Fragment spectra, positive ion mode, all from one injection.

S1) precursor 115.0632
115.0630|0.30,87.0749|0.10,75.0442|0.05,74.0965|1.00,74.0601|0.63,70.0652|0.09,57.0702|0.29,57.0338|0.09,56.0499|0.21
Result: Low-mass fragments fit 75.0442 C3H7O2+, 74.0601 C3H8NO+, 70.0652 C4H8N+, 57.0702 C4H9+, 57.0338 C3H5O+, 56.0499 C3H6N+. The spectrum may be mixed. RT = 15.3 min Collision energy 53.

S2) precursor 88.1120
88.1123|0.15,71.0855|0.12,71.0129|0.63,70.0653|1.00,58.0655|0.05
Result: Ion formula C5H14N+; adduct and structure open. The spectrum may be mixed. RT = 15.3 min Collision energy 53.

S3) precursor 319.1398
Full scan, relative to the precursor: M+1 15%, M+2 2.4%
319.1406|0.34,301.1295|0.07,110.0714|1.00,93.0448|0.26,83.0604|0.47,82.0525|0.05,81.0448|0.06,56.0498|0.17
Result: Tentatively histidyltyrosine, NC(Cc1cnc[nH]1)C(=O)NC(Cc1ccc(O)cc1)C(=O)O or a related isomer (C15H18N4O4, [M+H]+). Class: Carboxylic acids and derivatives. Confidence 0.52. RT = 15.3 min Collision energy 53.
Assigned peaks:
- 56.0498 = C3H6N+
- 81.0448 = C4H5N2+
- 83.0604 = C4H7N2+
- 93.0448 = C5H5N2+
- 110.0714 = C5H8N3+
- 301.1295 = C15H17N4O3+ (H2O lost)
- 319.1406 = C15H19N4O4+ (precursor)
Structure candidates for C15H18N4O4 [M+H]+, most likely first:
- histidyltyrosine, NC(Cc1cnc[nH]1)C(=O)NC(Cc1ccc(O)cc1)C(=O)O: 34%
- none of these: 66%

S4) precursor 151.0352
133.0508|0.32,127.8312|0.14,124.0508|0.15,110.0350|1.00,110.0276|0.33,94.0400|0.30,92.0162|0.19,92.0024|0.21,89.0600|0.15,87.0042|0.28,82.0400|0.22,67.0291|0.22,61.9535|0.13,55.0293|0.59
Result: Low-mass fragments fit 82.0400 C3H4N3+. The spectrum may be mixed. RT = 15.3 min Collision energy 53.

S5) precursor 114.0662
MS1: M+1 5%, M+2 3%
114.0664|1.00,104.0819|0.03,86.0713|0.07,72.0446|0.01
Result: Likely Creatinine, CN1CC(=O)NC1=N (C4H7N3O, [M+H]+). Confidence 0.71. RT = 15.3 min Collision energy 53.
Assigned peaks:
- 72.0446 = C3H6NO+ (CH2N2 lost)
- 86.0713 = C3H8N3+ (CO lost)
- 114.0664 = C4H8N3O+ (precursor)
Structure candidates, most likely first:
- Creatinine, CN1CC(=O)NC1=N as [M+H]+: 71%
- Creatine, CN(CC(=O)O)C(=N)N as [M+H-H2O]+: 5%
- none of these: 24%

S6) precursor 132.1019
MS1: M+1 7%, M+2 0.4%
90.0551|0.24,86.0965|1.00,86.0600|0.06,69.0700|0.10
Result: Tentatively Leucine, CC(C)CC(N)C(=O)O or a related isomer (C6H13NO2, [M+H]+). Class: Carboxylic acids and derivatives. Confidence 0.55. RT = 15.3 min Collision energy 53.
Assigned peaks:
- 69.0700 = C5H9+ (CH5NO2 lost)
- 86.0600 = C4H8NO+ (C2H6O lost)
- 86.0965 = C5H12N+ (CH2O2 lost)
- 90.0551 = C3H8NO2+ (C3H6 lost)
Structure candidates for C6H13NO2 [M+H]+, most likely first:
- Leucine, CC(C)CC(N)C(=O)O: 55%
- Isoleucine, CCC(C)C(N)C(=O)O: 6%
- none of these: 39%

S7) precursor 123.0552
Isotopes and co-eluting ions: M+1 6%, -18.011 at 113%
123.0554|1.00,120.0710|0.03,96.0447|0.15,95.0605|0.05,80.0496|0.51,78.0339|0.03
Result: Likely Nicotinamide, NC(=O)c1cccnc1 (C6H6N2O, [M+H]+). Class: Pyridines and derivatives. Confidence 0.88. RT = 15.3 min Collision energy 53.
Assigned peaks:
- 78.0339 = C5H4N+ (CH3NO lost)
- 80.0496 = C5H6N+ (HNCO lost)
- 95.0605 = C5H7N2+ (CO lost)
- 96.0447 = C5H6NO+ (HCN lost)
- 123.0554 = C6H7N2O+ (precursor)
Structure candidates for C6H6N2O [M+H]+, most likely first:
- Nicotinamide, NC(=O)c1cccnc1: 88%
- Isonicotinamide, NC(=O)c1ccncc1: 4%
- none of these: 8%

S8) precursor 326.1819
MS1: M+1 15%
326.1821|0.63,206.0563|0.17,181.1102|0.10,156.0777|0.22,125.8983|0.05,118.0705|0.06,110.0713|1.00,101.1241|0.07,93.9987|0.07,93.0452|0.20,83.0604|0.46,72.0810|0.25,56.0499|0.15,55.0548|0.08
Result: Tentatively CC(N)C(=O)NC(C(=O)NC(Cc1cnc[nH]1)C(=O)O)C(C)C or a related isomer (C14H23N5O4, [M+H]+). Class: Polypeptides. Confidence 0.51. RT = 15.4 min Collision energy 53.
Assigned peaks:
- 55.0548 = C4H7+
- 56.0499 = C3H6N+
- 72.0810 = C4H10N+
- 83.0604 = C4H7N2+
- 93.0452 = C5H5N2+
- 110.0713 = C5H8N3+
- 156.0777 = C6H10N3O2+
- 326.1821 = C14H24N5O4+ (precursor)

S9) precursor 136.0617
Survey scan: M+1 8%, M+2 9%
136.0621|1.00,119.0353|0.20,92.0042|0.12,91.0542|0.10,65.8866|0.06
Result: Ion formula C5H6N5+; adduct and structure open. RT = 15.4 min Collision energy 53.

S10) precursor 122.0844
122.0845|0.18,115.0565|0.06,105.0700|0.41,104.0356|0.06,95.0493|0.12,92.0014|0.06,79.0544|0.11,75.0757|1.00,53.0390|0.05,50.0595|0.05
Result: Low-mass fragments fit 79.0544 C6H7+. The spectrum may be mixed. RT = 15.4 min Collision energy 53.

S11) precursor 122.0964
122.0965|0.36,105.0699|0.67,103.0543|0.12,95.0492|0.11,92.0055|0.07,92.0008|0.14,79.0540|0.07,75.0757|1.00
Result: Ion formula C8H12N+; adduct and structure open. Some main peaks are unassigned, so the spectrum may be mixed. The spectrum may be mixed. RT = 15.4 min Collision energy 53.

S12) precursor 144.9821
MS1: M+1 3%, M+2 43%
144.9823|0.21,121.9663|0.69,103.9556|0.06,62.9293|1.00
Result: Reads as inorganic or metal-containing ion. Confidence 0.80. RT = 15.4 min Collision energy 53.

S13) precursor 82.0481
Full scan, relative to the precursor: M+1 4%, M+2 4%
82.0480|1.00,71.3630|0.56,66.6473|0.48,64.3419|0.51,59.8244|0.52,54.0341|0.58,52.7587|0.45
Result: Ion formula C4H5N2+; adduct and structure open. The selected precursor is its M+1 isotope peak. RT = 15.4 min Collision energy 53.

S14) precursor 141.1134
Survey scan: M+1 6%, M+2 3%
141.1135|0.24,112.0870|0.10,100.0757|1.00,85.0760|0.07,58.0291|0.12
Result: Ion formula C6H13N4+; adduct and structure open. RT = 15.5 min Collision energy 53.

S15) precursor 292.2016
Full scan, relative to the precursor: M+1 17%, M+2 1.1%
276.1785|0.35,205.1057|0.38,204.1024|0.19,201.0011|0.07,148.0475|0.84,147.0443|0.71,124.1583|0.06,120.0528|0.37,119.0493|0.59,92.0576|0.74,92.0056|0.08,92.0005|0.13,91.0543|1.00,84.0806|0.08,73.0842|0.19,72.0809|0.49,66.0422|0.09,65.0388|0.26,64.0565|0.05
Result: Ion C16H26N3O2+, likely [M+H]+ of C16H25N3O2; structure open. This scan alone may not settle the call. Confidence 0.92. RT = 15.5 min Collision energy 53.
Assigned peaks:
- 65.0388 = C5H5+
- 72.0809 = C4H10N+
- 84.0806 = C5H10N+
- 91.0543 = C7H7+
- 92.0005 = C4N2O+•
- 119.0493 = C8H7O+
- 147.0443 = C9H7O2+
- 204.1024 = C12H14NO2+ (C4H12N2 lost)
Structure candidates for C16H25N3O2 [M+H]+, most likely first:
- NCCCCNCCCNC(=O)C=Cc1ccc(O)cc1 (in silico): 17%
- p-Coumaroyl spermidine, NCCCNCCCCNC(=O)C=Cc1ccc(O)cc1: 12%
- none of these: 71%

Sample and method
Organism or sample type: Mus musculus
Acquired on: Thermo Q Exactive Orbitrap
Dose: 3 µg per mouse
Time: 4 h after injection
Treatment: intracerebroventricular leptin
Material: duodenum intestinal content
Sample metadata: sample source: Intestinal content; treatment group: Leptin
Title: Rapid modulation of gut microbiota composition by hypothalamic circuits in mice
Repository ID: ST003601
